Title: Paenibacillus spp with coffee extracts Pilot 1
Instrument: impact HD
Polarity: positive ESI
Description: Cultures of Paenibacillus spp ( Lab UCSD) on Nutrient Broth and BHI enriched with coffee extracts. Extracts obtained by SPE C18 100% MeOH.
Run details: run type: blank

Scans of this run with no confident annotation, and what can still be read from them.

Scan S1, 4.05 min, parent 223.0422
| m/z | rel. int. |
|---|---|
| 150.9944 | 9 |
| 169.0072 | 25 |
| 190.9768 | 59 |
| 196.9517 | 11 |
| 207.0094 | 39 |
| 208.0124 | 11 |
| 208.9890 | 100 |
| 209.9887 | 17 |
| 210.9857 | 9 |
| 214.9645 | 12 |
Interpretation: Reads as inorganic or metal-containing ion. A better scan would help confirm this. Confidence 0.70.

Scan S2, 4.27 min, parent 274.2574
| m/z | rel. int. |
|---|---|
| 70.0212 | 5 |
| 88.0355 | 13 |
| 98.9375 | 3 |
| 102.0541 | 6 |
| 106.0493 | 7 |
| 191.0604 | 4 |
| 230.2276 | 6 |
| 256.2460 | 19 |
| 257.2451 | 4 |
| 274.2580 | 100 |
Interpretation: Neutral losses: H2O to 256.2460. Formula: undetermined. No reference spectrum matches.

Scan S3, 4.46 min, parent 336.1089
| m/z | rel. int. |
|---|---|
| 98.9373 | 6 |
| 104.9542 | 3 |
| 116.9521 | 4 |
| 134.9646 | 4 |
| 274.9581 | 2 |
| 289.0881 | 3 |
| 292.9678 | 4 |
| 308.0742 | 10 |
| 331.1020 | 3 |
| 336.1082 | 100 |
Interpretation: Formula: undetermined. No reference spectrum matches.

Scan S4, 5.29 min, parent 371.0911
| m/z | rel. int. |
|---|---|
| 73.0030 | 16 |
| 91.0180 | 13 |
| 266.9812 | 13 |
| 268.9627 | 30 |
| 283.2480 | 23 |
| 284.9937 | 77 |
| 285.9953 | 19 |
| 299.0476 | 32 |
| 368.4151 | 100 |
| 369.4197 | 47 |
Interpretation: Likely iron adduct ion: FeC14H23N2O6+. Confidence 0.75.

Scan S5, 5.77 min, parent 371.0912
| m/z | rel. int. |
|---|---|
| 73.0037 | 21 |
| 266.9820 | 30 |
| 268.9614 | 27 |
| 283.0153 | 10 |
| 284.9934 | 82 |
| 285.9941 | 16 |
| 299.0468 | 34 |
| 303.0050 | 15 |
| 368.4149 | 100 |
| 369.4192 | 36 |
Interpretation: Likely iron adduct ion: FeC14H23N2O6+. Confidence 0.75.

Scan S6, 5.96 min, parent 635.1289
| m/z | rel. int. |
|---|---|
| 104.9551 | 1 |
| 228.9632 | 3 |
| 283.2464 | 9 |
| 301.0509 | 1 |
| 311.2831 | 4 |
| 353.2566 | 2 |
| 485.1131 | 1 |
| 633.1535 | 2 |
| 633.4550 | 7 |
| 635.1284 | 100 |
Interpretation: Reads as inorganic or metal-containing ion. A better scan would help confirm this. Confidence 0.78.

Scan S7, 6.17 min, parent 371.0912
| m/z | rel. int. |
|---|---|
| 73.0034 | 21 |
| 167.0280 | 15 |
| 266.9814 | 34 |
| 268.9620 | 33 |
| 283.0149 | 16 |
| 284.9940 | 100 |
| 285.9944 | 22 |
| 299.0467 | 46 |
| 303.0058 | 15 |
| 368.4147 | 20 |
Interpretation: Likely iron adduct ion: FeC14H23N2O6+. A better scan would help confirm this. Confidence 0.73.

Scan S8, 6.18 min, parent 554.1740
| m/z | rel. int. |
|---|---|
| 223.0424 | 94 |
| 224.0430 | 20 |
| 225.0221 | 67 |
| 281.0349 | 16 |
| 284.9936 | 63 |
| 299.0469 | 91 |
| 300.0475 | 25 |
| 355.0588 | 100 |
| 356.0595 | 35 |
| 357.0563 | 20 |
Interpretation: Formula: undetermined. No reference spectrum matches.
